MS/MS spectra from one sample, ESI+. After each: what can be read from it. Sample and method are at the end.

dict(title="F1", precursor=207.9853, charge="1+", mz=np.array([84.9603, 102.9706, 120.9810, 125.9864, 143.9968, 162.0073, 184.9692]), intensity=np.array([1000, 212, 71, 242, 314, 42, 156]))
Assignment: Reads as inorganic or metal-containing ion. Elutes at 4.1 min.

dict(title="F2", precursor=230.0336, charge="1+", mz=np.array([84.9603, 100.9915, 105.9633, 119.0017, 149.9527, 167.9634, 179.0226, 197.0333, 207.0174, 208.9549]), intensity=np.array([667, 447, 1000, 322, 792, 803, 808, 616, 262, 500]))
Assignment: Mass differences fit C5H7NO3 to 100.9915. Elutes at 4.1 min.

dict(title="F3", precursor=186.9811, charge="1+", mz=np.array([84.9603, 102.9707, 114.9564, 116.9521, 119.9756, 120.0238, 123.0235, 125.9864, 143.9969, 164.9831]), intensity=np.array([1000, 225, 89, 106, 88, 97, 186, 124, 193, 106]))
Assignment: Reads as inorganic or metal-containing ion. Elutes at 4.1 min.

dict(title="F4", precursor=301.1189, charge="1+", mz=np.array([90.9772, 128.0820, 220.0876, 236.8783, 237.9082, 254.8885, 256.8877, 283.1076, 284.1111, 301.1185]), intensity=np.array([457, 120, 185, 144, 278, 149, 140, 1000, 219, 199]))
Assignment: By mass alone: 128.0820 C5H10N3O+. Elutes at 4.2 min.

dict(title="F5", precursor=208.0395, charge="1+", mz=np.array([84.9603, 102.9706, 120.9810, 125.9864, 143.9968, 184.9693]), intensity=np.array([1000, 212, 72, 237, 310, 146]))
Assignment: Likely calcium adduct ion: CaC7H10N3O2+. Elutes at 4.2 min.

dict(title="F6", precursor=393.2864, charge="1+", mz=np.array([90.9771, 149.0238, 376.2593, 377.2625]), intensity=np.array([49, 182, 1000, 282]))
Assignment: Mass differences fit NH3 to 376.2593. Ranked ion formulas (unconfirmed): C21H37N4O3+, score 0.97. If right, neutral C21H36N4O3, [M+H]+. If C21H37N4O3+: fragment formulas: 376.2593 C21H34N3O3+, 149.0238 C8H5O3+. Elutes at 4.2 min.

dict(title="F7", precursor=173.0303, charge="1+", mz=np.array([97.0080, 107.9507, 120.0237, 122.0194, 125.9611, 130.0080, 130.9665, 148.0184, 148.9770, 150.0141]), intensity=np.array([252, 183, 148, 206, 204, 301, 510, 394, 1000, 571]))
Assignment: Unassigned. Elutes at 4.2 min.

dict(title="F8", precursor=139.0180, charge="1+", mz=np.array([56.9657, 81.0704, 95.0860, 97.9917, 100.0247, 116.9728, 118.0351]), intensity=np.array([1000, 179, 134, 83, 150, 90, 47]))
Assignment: No annotation. Elutes at 4.2 min.

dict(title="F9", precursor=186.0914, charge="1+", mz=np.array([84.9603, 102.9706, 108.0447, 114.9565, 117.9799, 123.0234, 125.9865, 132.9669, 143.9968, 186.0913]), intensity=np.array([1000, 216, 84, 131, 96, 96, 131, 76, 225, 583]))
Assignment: By mass alone: 108.0447 C6H6NO+. Elutes at 4.2 min.

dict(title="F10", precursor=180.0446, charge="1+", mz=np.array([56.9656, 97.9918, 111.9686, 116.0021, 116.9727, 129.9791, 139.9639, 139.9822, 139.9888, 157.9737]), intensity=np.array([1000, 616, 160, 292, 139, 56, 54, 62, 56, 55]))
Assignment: Likely calcium adduct ion: CaC6H10N3O+. Elutes at 4.2 min.

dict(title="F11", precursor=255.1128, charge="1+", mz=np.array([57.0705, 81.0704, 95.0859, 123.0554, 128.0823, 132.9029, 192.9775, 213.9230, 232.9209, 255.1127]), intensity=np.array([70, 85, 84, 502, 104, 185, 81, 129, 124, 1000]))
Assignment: Best ion formula, uncertain: C15H15N2O2+. This spectrum alone may not be enough to confirm it. Elutes at 4.3 min.

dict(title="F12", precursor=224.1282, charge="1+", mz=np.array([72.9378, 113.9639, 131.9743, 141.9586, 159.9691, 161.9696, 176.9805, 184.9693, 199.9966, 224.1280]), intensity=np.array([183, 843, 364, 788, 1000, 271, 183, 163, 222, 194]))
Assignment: Best ion formula, uncertain: C12H18NO3+. This spectrum alone may not be enough to confirm it. Much of the strong signal is not assigned to this ion. Elutes at 4.3 min.

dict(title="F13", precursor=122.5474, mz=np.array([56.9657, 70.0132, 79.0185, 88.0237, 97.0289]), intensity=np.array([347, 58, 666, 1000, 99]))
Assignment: Not annotated. Elutes at 4.4 min.

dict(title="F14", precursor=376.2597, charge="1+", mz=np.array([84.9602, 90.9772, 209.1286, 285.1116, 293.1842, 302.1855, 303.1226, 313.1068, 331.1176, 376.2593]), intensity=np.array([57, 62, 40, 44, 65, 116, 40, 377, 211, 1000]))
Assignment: Best ion formula, uncertain: C21H34N3O3+. This spectrum alone may not be enough to confirm it. Elutes at 4.4 min.

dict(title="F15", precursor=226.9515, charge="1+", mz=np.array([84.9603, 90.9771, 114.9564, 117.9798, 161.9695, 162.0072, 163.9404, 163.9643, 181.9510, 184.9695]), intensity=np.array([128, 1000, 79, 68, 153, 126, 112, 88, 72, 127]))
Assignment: Reads as inorganic or metal-containing ion. Elutes at 4.4 min.

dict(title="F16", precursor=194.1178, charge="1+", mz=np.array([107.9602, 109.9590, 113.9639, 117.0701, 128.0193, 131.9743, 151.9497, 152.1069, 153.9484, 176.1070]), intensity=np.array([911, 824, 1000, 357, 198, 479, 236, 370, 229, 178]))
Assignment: Best ion formula, uncertain: C11H16NO2+. Much of the strong signal is not assigned to this ion. Elutes at 4.4 min.

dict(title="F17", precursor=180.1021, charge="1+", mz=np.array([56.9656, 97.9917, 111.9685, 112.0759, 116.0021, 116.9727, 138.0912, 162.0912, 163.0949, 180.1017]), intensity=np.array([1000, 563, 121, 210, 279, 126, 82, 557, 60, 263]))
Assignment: Best ion formula, uncertain: C10H14NO2+. This spectrum alone may not be enough to confirm it. Much of the strong signal is not assigned to this ion. Elutes at 4.4 min.

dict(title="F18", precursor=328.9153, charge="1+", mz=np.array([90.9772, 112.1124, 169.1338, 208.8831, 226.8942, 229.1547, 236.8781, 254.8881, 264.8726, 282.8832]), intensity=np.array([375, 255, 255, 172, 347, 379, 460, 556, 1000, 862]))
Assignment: Reads as inorganic or metal-containing ion. Elutes at 4.4 min.

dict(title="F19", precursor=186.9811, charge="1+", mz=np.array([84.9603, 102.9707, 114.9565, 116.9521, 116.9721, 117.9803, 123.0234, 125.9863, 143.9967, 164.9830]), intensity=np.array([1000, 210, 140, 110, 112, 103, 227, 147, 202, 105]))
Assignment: Reads as inorganic or metal-containing ion. Elutes at 4.5 min.

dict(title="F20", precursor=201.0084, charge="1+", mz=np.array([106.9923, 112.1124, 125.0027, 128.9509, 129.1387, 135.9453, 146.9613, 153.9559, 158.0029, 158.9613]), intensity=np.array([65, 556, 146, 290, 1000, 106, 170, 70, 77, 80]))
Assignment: Likely iron adduct ion: FeC6H11NO3+. Elutes at 4.5 min.

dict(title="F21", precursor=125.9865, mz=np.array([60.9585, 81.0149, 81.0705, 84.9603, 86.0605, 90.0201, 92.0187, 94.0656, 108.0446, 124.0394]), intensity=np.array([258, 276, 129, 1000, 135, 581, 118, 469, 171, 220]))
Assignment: Not annotated. Elutes at 4.5 min.

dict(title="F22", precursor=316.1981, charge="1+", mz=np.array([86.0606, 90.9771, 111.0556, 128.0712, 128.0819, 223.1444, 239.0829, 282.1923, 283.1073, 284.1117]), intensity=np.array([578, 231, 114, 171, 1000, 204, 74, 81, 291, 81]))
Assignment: Ranked ion formulas (unconfirmed): C13H26N5O4+, score 0.53. If right, neutral C13H25N5O4, [M+H]+. If C13H26N5O4+: fragment formulas: 223.1444 C12H19N2O2+, 128.0819 C5H10N3O+, 128.0712 C6H10NO2+, 111.0556 C5H7N2O+, 86.0606 C4H8NO+. Elutes at 4.6 min.

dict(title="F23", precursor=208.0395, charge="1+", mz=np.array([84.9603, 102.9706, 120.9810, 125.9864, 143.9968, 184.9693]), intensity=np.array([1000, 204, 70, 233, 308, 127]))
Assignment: Likely calcium adduct ion: CaC7H10N3O2+. Elutes at 4.6 min.

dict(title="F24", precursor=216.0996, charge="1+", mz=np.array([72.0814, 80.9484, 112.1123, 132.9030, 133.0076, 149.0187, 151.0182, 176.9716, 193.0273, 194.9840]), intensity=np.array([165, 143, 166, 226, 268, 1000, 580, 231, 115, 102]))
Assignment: Composition C11H15NNaO2+; not identified further. Another ion of the same compound would help confirm this. Much of the strong signal is not assigned to this ion. Elutes at 4.6 min.

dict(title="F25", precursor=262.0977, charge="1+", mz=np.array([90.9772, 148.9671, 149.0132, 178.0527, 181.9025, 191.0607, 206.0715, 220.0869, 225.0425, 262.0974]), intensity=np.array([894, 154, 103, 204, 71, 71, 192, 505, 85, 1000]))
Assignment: Likely iron adduct ion: FeC9H22N2O3+. Elutes at 4.6 min.

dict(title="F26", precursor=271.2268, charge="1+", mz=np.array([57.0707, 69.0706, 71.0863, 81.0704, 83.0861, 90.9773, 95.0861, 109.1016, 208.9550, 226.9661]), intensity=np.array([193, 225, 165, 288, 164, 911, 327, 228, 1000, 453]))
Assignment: Best ion formula, uncertain: C16H31O3+. Much of the strong signal is not assigned to this ion. Elutes at 4.6 min.

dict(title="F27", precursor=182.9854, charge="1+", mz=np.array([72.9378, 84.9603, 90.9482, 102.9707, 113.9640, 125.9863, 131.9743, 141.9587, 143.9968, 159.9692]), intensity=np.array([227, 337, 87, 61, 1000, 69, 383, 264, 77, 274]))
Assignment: Reads as inorganic or metal-containing ion. Elutes at 4.6 min.

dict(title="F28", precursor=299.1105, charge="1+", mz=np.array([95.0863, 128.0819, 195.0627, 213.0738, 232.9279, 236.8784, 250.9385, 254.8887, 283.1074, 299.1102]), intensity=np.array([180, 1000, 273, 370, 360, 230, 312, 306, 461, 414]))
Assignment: Composition C12H20NaO7+; not identified further. Another ion of the same compound would help confirm this. Elutes at 4.6 min.

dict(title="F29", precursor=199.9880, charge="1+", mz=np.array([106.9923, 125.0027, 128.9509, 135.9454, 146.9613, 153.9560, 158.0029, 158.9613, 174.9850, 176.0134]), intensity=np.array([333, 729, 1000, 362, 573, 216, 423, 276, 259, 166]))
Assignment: Likely iron adduct ion: FeC5H8N2O3+. Elutes at 4.7 min.

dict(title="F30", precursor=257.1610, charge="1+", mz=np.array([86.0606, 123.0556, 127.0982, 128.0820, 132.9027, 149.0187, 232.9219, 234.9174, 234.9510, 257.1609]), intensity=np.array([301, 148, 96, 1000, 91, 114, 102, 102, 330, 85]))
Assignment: By mass alone: 128.0820 C5H10N3O+, 127.0982 C5H11N4+, 123.0556 C6H7N2O+, 86.0606 C4H8NO+. Elutes at 4.7 min.

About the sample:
Organism: Streptomyces nojiriensis
Instrument: Q Exactive HF
Study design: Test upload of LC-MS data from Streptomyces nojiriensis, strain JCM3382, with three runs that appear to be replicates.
Strain: JCM3382
Project: Test upload 20210730 test Data set
